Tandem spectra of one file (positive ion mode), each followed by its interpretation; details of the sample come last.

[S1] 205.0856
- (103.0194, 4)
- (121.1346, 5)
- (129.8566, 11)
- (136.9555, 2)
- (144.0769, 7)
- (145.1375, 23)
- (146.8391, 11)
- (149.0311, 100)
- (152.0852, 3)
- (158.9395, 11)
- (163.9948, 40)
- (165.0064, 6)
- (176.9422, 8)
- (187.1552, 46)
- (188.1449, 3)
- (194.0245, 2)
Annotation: Ion formula probably C12H13O3+. This scan alone may not settle the call. Much of the strong signal is not assigned to this ion. tR 129 s.

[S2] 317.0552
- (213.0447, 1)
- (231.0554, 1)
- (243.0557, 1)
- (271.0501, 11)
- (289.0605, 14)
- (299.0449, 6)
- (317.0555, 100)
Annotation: Ranked ion formulas (unconfirmed): C13H14N2NaO4S+ 0.49. Precursor loses H2O to 299.0449, CO to 289.0605, CH2O2 to 271.0501. tR 133 s.

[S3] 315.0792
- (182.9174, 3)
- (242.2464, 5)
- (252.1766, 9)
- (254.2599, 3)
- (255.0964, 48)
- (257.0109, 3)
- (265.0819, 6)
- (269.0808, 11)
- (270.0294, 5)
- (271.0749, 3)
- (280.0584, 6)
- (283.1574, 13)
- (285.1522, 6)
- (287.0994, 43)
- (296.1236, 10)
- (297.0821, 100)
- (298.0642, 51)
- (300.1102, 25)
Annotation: Ion formula probably C10H16N2NaO8+. Another ion of the same compound would help confirm this. tR 138 s.

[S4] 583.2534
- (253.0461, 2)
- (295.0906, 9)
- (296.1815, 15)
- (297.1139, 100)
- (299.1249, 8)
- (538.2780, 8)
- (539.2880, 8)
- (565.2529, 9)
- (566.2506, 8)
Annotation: Ion formula probably C33H35N4O6+. This scan alone may not settle the call. Estimated probability 0.79. tR 141 s.
Peak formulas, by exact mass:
  295.0906: C13H15N2O6+

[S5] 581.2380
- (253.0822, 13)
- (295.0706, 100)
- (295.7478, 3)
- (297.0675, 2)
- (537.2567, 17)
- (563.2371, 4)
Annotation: Ion formula probably C33H33N4O6+. Class: Tetrapyrroles and derivatives. This scan alone may not settle the call. Estimated probability 0.73. tR 144 s.
Peak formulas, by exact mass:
  295.0706: C16H11N2O4+
  253.0822: C11H13N2O5+

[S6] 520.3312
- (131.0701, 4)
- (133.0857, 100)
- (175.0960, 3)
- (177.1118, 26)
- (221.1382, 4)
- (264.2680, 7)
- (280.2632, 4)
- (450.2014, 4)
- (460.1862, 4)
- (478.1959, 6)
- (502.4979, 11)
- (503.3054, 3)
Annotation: [M+NH4]+ of C22H46O12, probably undecaethylene glycol, OCCOCCOCCOCCOCCOCCOCCOCCOCCOCCOCCO. Estimated probability 0.85. tR 144 s.
Chance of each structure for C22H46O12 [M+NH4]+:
  undecaethylene glycol, OCCOCCOCCOCCOCCOCCOCCOCCOCCOCCOCCO (85%)
  other (15%)
Peak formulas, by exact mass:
  264.2680: C18H34N+
  177.1118: C8H17O4+
  133.0857: C6H13O3+
  131.0701: C6H11O3+

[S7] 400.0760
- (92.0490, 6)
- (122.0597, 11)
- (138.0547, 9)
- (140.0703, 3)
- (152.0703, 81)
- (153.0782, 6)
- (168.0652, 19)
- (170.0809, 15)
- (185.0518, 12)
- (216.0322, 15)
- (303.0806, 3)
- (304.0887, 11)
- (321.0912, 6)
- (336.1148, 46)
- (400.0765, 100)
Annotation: [M+H]+ of C16H15F2N3O5S, probably COc1ccnc(CS(=O)(=O)c2nc3ccc(OC(F)F)cc3[nH]2)c1OC. Estimated probability 0.80. tR 145 s.
Chance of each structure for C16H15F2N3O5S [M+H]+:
  COc1ccnc(CS(=O)(=O)c2nc3ccc(OC(F)F)cc3[nH]2)c1OC (80%)
  other (20%)
Peak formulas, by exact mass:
  400.0765: C16H16F2N3O5S+ (precursor)
  336.1148: C16H16F2N3O3+ (loss of O2S)
  304.0887: C15H12F2N3O2+ (loss of CH4O3S)
  185.0518: C8H7F2N2O+
  152.0703: C8H10NO2+
  138.0547: C7H8NO2+
  122.0597: C7H8NO+
  92.0490: C6H6N+

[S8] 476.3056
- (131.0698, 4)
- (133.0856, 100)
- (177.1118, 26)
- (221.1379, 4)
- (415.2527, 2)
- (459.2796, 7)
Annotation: [M+NH4]+ of C20H42O11, probably decaethylene glycol, OCCOCCOCCOCCOCCOCCOCCOCCOCCOCCO. Class: Organooxygen compounds. Estimated probability 0.87. tR 147 s.
Chance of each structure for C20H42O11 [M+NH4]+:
  decaethylene glycol, OCCOCCOCCOCCOCCOCCOCCOCCOCCOCCO (87%)
  other (13%)
Peak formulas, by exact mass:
  459.2796: C20H43O11+ (loss of NH3)
  221.1379: C10H21O5+
  177.1118: C8H17O4+
  133.0856: C6H13O3+

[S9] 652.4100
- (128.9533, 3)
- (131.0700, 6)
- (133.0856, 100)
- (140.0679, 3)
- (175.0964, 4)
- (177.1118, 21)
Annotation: [M+NH4]+ of C28H58O15, probably HO-PEG14-OH, OCCOCCOCCOCCOCCOCCOCCOCCOCCOCCOCCOCCOCCOCCO. Class: Organooxygen compounds. Estimated probability 0.82. tR 149 s.
Chance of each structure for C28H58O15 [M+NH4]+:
  HO-PEG14-OH, OCCOCCOCCOCCOCCOCCOCCOCCOCCOCCOCCOCCOCCOCCO (82%)
  other (18%)
Peak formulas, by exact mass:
  177.1118: C8H17O4+
  133.0856: C6H13O3+
  131.0700: C6H11O3+

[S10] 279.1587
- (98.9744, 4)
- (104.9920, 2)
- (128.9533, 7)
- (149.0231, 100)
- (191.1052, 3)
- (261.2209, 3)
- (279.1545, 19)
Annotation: Likely formula C16H22O4 ([M+H]+, ion C16H23O4+). Estimated probability 0.97. tR 152 s.
Chance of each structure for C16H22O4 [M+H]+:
  Dibutyl phthalate, CCCCOC(=O)c1ccccc1C(=O)OCCCC (30%)
  Diisobutyl phthalate, CC(C)COC(=O)c1ccccc1C(=O)OCC(C)C (11%)
  MEHP, CCCCC(CC)COC(=O)c1ccccc1C(=O)O (7%)
  Octyl hydrogen phthalate, CCCCCCCCOC(=O)c1ccccc1C(=O)O (5%)
  other (47%)
Peak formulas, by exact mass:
  149.0231: C8H5O3+ (loss of C8H18O)

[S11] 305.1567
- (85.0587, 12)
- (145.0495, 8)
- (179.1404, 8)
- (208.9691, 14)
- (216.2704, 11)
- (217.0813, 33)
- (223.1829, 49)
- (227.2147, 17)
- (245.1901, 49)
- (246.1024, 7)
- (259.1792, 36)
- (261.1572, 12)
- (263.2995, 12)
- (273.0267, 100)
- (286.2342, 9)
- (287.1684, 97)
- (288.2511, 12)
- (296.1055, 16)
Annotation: Ion formula probably C12H26NaO7+. Another ion of the same compound would help confirm this. tR 157 s.

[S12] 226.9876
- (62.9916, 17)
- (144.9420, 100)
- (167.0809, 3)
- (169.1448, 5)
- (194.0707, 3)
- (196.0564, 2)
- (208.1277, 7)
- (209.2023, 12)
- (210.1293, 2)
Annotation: Likely salt cluster ion: C4H7O5Na4+. This scan alone may not settle the call. Estimated probability 0.95. tR 161 s.

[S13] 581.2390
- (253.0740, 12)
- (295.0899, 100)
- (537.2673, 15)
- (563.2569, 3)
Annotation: Ion formula probably C33H33N4O6+. This scan alone may not settle the call. tR 165 s.

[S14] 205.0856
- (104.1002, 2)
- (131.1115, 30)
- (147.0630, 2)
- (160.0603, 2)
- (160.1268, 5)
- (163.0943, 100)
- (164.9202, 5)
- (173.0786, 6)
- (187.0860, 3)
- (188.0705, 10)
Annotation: Ion formula probably C12H13O3+. This scan alone may not settle the call. Much of the strong signal is not assigned to this ion. tR 170 s.

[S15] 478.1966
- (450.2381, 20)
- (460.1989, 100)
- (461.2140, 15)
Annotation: The ion is C26H28N3O6+. This scan alone may not settle the call. Much of the strong signal is not assigned to this ion. tR 175 s.

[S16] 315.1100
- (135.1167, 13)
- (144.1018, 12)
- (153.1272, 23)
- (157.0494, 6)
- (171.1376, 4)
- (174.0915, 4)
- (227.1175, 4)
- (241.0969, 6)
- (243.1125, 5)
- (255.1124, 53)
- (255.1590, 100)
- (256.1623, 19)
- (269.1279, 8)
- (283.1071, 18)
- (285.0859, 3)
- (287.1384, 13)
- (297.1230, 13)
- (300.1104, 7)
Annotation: By mass alone: 157.0494 C7H9O4+, 153.1272 C10H17O+, 144.1018 C7H14NO2+, 135.1167 C10H15+. tR 179 s.

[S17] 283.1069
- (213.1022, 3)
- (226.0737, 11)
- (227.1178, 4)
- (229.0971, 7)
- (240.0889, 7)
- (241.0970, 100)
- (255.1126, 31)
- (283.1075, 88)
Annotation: Ion formula probably C16H15N2O3+. This scan alone may not settle the call. Estimated probability 0.73. tR 183 s.
Peak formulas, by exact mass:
  283.1075: C16H15N2O3+ (precursor)
  255.1126: C15H15N2O2+ (loss of CO)
  241.0970: C14H13N2O2+ (loss of C2H2O)
  229.0971: C13H13N2O2+ (loss of C3H2O)
  227.1178: C14H15N2O+ (loss of C2O2)
  226.0737: C13H10N2O2+•

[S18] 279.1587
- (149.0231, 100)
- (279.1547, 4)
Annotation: Likely formula C16H22O4 ([M+H]+, ion C16H23O4+). Estimated probability 0.70. tR 185 s.
Chance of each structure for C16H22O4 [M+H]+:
  Dibutyl phthalate, CCCCOC(=O)c1ccccc1C(=O)OCCCC (18%)
  Diisobutyl phthalate, CC(C)COC(=O)c1ccccc1C(=O)OCC(C)C (6%)
  Octyl hydrogen phthalate, CCCCCCCCOC(=O)c1ccccc1C(=O)O (5%)
  other (71%)
Peak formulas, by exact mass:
  149.0231: C8H5O3+ (loss of C8H18O)

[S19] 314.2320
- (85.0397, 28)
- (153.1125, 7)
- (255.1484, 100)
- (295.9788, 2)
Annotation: Ion formula probably C17H32NO4+. This scan alone may not settle the call. tR 191 s.

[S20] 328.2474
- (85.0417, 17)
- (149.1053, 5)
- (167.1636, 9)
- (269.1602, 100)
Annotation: The ion is C18H34NO4+. This scan alone may not settle the call. tR 199 s.

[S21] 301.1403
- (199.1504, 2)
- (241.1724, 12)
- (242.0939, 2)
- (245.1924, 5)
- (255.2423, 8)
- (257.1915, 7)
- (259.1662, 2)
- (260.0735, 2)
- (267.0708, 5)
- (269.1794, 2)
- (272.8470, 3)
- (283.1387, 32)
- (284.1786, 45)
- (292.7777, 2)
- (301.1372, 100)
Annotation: Ion formula probably C16H22NaO4+. This scan alone may not settle the call. tR 202 s.

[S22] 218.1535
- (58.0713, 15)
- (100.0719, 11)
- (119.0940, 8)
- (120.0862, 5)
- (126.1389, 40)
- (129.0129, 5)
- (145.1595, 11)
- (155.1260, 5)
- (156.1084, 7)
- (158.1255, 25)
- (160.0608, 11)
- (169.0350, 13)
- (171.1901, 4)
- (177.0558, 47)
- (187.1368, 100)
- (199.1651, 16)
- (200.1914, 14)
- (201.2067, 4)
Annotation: Ion formula probably C14H20NO+. This scan alone may not settle the call. tR 211 s.

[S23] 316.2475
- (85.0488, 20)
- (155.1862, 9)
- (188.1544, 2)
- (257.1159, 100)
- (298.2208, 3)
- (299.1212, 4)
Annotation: The ion is C17H34NO4+. This scan alone may not settle the call. Much of the strong signal is not assigned to this ion. tR 212 s.

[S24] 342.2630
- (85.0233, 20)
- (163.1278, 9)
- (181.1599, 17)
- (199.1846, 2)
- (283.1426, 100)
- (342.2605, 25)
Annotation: Ion formula probably C19H36NO4+. This scan alone may not settle the call. Much of the strong signal is not assigned to this ion. tR 221 s.

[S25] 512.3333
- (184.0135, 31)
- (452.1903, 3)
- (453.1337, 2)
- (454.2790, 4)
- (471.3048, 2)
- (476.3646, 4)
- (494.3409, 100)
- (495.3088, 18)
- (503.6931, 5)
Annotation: The ion is C24H51NO8P+. This scan alone may not settle the call. Much of the strong signal is not assigned to this ion. tR 226 s.

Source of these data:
Species: Homo sapiens
Acquired on: LTQ Velos ETD
Sample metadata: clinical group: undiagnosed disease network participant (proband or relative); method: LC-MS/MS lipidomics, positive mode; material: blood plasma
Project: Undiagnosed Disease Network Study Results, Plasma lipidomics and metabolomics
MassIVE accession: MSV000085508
